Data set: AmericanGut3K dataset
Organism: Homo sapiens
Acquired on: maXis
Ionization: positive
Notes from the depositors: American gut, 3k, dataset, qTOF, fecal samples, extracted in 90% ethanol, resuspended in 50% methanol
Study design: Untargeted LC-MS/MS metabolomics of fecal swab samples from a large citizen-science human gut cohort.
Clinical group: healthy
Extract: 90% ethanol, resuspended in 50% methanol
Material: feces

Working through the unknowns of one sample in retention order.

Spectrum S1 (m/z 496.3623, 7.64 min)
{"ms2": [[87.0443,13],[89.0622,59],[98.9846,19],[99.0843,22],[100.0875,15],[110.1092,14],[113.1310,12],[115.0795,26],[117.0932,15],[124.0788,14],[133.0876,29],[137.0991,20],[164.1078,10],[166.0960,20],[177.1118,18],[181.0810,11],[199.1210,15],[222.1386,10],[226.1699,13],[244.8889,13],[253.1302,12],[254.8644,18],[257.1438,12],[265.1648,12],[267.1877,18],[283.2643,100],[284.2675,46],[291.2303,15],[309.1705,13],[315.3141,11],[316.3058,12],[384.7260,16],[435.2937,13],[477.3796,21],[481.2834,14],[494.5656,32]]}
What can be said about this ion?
Ion formula probably C28H50NO6+.

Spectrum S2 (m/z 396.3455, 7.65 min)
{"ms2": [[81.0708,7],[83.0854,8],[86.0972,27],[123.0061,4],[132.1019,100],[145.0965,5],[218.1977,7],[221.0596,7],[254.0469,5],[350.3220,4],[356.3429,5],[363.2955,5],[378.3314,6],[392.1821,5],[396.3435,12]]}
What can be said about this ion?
A weak lead: FA 18:1 amide of leucine, C24H45NO3, [M+H]+. A better scan would help confirm this. Confidence 0.70.
Annotated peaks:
- m/z 83.0854 C6H11+
- m/z 86.0972 C5H12N+
- m/z 132.1019 C6H14NO2+
- m/z 396.3435 C24H46NO3+ precursor

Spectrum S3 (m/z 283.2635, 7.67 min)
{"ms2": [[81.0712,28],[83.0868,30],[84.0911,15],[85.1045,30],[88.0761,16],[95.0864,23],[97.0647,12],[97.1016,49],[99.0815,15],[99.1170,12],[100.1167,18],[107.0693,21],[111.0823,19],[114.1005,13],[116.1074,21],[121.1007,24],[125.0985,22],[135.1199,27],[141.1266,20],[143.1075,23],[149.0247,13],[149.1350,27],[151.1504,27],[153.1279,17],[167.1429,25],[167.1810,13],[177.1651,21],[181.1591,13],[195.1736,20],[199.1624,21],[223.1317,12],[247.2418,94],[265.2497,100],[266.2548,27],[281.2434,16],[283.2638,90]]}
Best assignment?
Ion formula C18H35O2+; adduct and structure open. A better scan would help confirm this.

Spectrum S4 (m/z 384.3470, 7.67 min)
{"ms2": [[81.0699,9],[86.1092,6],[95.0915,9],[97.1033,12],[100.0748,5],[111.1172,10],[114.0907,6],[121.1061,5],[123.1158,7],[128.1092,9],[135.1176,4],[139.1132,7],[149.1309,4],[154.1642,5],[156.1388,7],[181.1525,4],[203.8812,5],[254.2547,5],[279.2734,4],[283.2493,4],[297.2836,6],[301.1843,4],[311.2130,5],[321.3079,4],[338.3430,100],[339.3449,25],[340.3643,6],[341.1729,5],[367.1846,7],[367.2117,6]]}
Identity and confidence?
Ion C23H46NO3+, likely [M+H]+ of C23H45NO3; structure open. Confidence 0.82.
Annotated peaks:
- m/z 81.0699 C6H9+
- m/z 100.0748 C5H10NO+
- m/z 111.1172 C8H15+
- m/z 114.0907 C6H12NO+
- m/z 123.1158 C9H15+
- m/z 135.1176 C10H15+
- m/z 156.1388 C9H18NO+
- m/z 338.3430 C22H44NO+ (CH2O2 lost)

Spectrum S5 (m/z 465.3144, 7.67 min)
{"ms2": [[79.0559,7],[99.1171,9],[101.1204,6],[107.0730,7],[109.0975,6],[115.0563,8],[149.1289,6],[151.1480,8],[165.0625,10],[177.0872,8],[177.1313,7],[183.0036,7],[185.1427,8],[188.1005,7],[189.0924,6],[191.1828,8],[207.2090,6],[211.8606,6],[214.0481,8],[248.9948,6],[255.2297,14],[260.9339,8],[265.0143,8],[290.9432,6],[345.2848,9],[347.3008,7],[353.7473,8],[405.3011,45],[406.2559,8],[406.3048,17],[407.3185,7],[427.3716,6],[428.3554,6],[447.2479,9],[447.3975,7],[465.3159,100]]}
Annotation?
By mass alone: 151.1480 C11H19+, 99.1171 C7H15+.

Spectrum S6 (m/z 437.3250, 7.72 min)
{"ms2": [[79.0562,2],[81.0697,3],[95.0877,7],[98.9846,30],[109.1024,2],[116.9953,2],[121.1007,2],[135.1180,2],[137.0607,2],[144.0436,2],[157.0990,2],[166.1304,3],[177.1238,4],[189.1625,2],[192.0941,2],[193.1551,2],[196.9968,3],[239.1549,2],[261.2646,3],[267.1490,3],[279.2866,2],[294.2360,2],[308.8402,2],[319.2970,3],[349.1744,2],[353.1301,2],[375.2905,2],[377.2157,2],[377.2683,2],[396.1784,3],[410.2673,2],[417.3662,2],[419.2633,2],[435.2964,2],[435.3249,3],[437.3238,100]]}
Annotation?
Ion C24H46NaO5+, likely [M+Na]+ of C24H46O5; structure open. This ion alone may not settle the call. Confidence 0.75.
Annotated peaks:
- m/z 81.0697 C6H9+
- m/z 121.1007 C9H13+
- m/z 177.1238 C10H18NaO+
- m/z 189.1625 C14H21+
- m/z 193.1551 C11H22NaO+
- m/z 437.3238 C24H46NaO5+ precursor

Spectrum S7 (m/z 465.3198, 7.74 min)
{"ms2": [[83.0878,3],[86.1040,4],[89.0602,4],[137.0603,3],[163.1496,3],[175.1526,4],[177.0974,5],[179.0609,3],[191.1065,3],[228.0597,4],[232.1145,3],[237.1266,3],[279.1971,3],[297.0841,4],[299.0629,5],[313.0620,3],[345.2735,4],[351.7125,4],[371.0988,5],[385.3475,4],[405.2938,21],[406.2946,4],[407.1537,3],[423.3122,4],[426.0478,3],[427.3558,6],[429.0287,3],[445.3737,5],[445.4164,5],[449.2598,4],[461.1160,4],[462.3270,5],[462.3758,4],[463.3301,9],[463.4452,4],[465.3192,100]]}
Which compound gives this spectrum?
Ion formula probably C25H46NaO6+. A better scan would help confirm this.

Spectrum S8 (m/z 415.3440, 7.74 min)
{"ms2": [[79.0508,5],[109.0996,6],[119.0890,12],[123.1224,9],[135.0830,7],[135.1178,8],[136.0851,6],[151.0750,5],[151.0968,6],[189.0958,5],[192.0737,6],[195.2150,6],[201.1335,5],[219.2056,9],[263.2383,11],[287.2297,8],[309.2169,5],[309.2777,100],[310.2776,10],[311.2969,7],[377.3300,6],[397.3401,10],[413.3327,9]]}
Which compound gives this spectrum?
Ion C24H47O5+, likely [M+H]+ of C24H46O5; structure open. A better scan would help confirm this. Confidence 0.72.
Chance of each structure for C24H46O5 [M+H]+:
- 2-[2-(2-hydroxyethoxy)ethoxy]ethyl (Z)-octadec-9-enoate, CCCCCCCCC=CCCCCCCCC(=O)OCCOCCOCCO 39%
- other 61%
Annotated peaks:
- m/z 151.0750 C9H11O2+
- m/z 151.0968 C6H15O4+
- m/z 309.2777 C20H37O2+

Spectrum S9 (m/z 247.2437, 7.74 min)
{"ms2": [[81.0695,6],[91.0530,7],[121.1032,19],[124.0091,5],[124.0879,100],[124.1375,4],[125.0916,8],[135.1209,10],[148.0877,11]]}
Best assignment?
Ion formula probably C18H31+. A better scan would help confirm this. Much of the strong signal is not assigned to this ion.

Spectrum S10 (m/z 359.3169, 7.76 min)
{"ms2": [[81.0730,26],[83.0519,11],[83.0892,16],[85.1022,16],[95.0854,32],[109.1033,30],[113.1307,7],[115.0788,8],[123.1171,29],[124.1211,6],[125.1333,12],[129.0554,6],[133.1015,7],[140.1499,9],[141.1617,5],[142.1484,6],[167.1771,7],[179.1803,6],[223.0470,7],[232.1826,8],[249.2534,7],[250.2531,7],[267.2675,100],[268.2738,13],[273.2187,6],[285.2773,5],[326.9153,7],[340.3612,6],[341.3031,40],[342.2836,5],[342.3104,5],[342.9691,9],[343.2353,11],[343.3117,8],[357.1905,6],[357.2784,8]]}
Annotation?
Ion C21H43O4+, likely [M+H]+ of C21H42O4; structure open. A better scan would help confirm this. Confidence 0.90.
Annotated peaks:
- m/z 95.0854 C7H11+
- m/z 123.1171 C9H15+
- m/z 133.1015 C10H13+
- m/z 267.2675 C18H35O+ (C3H8O3 lost)
- m/z 285.2773 C18H37O2+ (C3H6O2 lost)
- m/z 341.3031 C21H41O3+ (H2O lost)

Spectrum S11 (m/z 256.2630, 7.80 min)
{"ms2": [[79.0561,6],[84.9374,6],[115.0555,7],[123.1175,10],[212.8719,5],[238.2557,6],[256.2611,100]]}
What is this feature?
Ion formula probably C16H34NO+.

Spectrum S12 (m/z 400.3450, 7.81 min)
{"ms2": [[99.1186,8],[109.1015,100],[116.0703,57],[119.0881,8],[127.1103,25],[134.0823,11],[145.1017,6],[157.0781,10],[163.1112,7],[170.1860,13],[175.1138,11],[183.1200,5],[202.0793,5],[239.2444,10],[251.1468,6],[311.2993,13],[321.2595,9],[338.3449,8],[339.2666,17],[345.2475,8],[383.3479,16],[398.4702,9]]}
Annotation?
Ion formula probably C23H46NO4+. A better scan would help confirm this. Confidence 0.83.
Annotated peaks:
- m/z 109.1015 C8H13+
- m/z 116.0703 C5H10NO2+
- m/z 145.1017 C11H13+
- m/z 163.1112 C11H15O+

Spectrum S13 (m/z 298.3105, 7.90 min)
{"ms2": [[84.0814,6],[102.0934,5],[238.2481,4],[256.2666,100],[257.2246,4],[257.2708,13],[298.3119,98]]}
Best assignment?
Ion formula C19H40NO+; adduct and structure open. A better scan would help confirm this.

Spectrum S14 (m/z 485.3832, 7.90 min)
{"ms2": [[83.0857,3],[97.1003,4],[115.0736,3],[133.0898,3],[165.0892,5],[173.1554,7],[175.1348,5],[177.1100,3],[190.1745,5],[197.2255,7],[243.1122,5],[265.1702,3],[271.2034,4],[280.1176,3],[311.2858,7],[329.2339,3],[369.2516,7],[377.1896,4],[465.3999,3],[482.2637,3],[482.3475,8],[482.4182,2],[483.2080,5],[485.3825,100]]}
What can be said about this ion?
Ion formula probably C28H53O6+. A better scan would help confirm this.

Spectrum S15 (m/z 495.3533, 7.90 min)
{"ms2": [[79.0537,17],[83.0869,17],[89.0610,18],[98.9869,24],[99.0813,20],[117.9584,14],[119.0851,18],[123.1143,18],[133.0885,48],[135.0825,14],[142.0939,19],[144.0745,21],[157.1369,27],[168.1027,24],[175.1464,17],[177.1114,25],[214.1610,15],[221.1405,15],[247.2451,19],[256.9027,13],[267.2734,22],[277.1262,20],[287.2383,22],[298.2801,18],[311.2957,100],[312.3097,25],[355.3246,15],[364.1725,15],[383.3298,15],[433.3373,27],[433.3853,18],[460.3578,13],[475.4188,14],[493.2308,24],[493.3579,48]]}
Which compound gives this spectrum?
Ion formula probably C24H52N2O6P+. A better scan would help confirm this.

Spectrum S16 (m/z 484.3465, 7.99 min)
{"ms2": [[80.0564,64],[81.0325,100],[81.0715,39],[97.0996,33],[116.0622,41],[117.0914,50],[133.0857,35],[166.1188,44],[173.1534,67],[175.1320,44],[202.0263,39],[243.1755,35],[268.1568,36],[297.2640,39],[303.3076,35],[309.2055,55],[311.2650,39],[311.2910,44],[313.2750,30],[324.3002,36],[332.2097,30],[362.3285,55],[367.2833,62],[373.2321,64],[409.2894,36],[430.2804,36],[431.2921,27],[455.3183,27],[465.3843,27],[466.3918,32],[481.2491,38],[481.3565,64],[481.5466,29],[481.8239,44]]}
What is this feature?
Ion formula probably C27H50NO4S+. A better scan would help confirm this.
